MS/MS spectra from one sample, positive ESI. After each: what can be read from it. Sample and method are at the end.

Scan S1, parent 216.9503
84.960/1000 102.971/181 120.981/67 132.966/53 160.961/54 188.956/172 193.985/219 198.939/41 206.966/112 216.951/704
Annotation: Reads as inorganic or metal-containing ion. Retention time: 33 s.

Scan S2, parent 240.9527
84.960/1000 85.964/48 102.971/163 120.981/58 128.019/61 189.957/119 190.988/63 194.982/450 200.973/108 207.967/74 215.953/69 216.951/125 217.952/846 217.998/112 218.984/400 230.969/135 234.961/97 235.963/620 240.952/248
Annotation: Reads as inorganic or metal-containing ion. Retention time: 33 s.

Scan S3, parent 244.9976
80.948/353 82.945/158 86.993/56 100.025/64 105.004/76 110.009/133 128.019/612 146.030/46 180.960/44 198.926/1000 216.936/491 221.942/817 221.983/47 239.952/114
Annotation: Reads as inorganic or metal-containing ion. Retention time: 35 s.

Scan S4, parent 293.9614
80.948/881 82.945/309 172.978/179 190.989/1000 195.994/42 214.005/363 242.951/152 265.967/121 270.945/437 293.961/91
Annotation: Reads as inorganic or metal-containing ion. Retention time: 35 s.

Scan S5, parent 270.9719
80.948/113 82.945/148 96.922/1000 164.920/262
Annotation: Reads as inorganic or metal-containing ion. Retention time: 36 s.

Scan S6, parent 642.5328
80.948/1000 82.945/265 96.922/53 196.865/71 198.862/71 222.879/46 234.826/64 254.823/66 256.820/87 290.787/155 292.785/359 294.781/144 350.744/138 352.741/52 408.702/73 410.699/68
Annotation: Reads as inorganic or metal-containing ion. Retention time: 37 s.

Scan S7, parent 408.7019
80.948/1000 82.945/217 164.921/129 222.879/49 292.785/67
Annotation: Reads as inorganic or metal-containing ion. Retention time: 42 s.

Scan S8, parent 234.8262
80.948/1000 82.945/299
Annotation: Reads as inorganic or metal-containing ion. Retention time: 42 s.

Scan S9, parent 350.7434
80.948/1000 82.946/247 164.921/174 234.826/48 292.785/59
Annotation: Reads as inorganic or metal-containing ion. Retention time: 47 s.

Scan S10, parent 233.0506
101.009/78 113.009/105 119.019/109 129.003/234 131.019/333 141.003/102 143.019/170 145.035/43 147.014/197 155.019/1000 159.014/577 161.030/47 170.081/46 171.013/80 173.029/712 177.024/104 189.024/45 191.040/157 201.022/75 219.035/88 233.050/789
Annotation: Precursor loses C2H2O to 191.040, C2H4O2 to 173.029. Formula: undetermined. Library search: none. Retention time: 51 s.

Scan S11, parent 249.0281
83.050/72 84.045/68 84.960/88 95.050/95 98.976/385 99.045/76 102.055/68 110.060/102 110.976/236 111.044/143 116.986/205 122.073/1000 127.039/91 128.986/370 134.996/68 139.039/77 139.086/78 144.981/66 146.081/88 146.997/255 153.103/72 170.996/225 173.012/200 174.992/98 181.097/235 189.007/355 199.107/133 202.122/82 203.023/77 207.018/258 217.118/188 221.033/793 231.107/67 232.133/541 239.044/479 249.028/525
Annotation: Probably not a sample metabolite as such: calcium adduct ion, CaC7H13O7+. This scan alone may not settle the call. Retention time: 51 s.

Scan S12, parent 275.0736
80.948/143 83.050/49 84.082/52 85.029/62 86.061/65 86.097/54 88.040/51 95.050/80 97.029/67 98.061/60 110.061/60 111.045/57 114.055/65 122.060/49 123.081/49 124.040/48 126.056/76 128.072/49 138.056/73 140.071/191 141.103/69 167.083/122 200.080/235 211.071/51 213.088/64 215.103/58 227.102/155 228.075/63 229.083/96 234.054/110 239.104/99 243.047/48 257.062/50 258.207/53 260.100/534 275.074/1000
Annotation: Low-mass fragments fit 140.071 C7H10NO2+, 124.040 C6H6NO2+, 123.081 C8H11O+, 122.060 C7H8NO+, 114.055 C5H8NO2+. Formula: undetermined. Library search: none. Retention time: 52 s.

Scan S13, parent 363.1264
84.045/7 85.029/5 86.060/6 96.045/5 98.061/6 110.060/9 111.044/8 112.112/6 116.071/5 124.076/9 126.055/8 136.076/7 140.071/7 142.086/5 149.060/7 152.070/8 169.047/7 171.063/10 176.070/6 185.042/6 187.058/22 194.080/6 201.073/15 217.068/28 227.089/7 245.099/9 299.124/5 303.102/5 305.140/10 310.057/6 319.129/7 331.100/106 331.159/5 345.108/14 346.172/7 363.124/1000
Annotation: Low-mass fragments fit 142.086 C7H12NO2+, 140.071 C7H10NO2+, 136.076 C8H10NO+, 126.055 C6H8NO2+, 124.076 C7H10NO+, 116.071 C5H10NO2+, 112.112 C7H14N+, 111.044 C6H7O2+, 110.060 C6H8NO+, 98.061 C5H8NO+, 86.060 C4H8NO+, 85.029 C4H5O2+, 84.045 C4H6NO+. Formula: undetermined. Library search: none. Retention time: 55 s.

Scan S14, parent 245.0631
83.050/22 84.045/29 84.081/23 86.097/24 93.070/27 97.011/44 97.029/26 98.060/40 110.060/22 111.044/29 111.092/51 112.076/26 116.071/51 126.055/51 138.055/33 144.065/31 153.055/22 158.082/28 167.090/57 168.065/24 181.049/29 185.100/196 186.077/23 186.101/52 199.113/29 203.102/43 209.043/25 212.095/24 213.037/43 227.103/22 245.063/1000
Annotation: Precursor loses CH4O to 213.037, 2 H2O to 209.043. Low-mass fragments fit 138.055 C7H8NO2+, 126.055 C6H8NO2+, 110.060 C6H8NO+, 98.060 C5H8NO+, 93.070 C7H9+. Formula: undetermined. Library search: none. Retention time: 57 s.

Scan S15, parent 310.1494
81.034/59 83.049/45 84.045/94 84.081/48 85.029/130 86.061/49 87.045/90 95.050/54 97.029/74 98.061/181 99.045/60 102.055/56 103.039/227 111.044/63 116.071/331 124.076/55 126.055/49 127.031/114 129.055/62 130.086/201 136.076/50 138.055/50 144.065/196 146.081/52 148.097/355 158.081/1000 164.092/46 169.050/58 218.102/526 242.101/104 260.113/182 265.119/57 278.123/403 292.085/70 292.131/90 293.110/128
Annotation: Ion C12H24NO8+, likely [M+H]+ of C12H23NO8; structure open. Retention time: 57 s.
Peaks:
- 81.034 C5H5O+
- 83.049 C5H7O+
- 84.045 C4H6NO+
- 84.081 C5H10N+
- 85.029 C4H5O2+
- 86.061 C4H8NO+
- 87.045 C4H7O2+
- 95.050 C6H7O+
- 97.029 C5H5O2+
- 98.061 C5H8NO+
- 99.045 C5H7O2+
- 102.055 C4H8NO2+
- 103.039 C4H7O3+
- 111.044 C6H7O2+ loss of C6H17NO6
- 116.071 C5H10NO2+ loss of C7H14O6
- 124.076 C7H10NO+ loss of C5H14O7
- 126.055 C6H8NO2+ loss of C6H16O6
- 129.055 C6H9O3+ loss of C6H15NO5
- 130.086 C6H12NO2+ loss of C6H12O6
- 136.076 C8H10NO+ loss of C4H14O7
- 138.055 C7H8NO2+ loss of C5H16O6
- 144.065 C6H10NO3+ loss of C6H14O5
- 146.081 C6H12NO3+ loss of C6H12O5
- 148.097 C6H14NO3+ loss of C6H10O5
- 158.081 C7H12NO3+ loss of C5H12O5
- 164.092 C6H14NO4+ loss of C6H10O4
- 169.050 C8H9O4+ loss of C4H15NO4
- 218.102 C9H16NO5+ loss of C3H8O3
- 260.113 C11H18NO6+ loss of CH6O2
- 278.123 C11H20NO7+ loss of CH4O
Possible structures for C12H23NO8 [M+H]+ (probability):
- COC1OC(CC2(CO)NCC(O)C2O)C(O)C(O)C1O (0.07)
- COC1OC(CN2CC(O)C(O)C2CO)C(O)C(O)C1O (0.05)
- none of these (0.88)

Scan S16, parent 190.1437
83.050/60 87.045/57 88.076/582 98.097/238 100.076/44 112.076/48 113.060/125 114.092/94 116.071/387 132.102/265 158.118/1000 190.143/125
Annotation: Ion C9H20NO3+, likely [M+H]+ of C9H19NO3; structure open. Retention time: 62 s.
Peaks:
- 83.050 C5H7O+ loss of C4H13NO2
- 87.045 C4H7O2+ loss of C5H13NO
- 88.076 C4H10NO+ loss of C5H10O2
- 98.097 C6H12N+ loss of C3H8O3
- 100.076 C5H10NO+ loss of C4H10O2
- 112.076 C6H10NO+ loss of C3H10O2
- 113.060 C6H9O2+ loss of C3H11NO
- 114.092 C6H12NO+ loss of C3H8O2
- 116.071 C5H10NO2+ loss of C4H10O
- 132.102 C6H14NO2+ loss of C3H6O
- 158.118 C8H16NO2+ loss of CH4O
- 190.143 C9H20NO3+ precursor

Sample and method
Source given for the study: environmental samples
MS platform: Q Exactive
Preparation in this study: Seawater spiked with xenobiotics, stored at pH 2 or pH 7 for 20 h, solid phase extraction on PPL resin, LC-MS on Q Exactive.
Sample: treatment: xenobiotic mix spike; material: seawater extracted on PPL resin; dose: 10 ng; setting: coastal seawater pier; time: 20 h; storage ph: 2
Study: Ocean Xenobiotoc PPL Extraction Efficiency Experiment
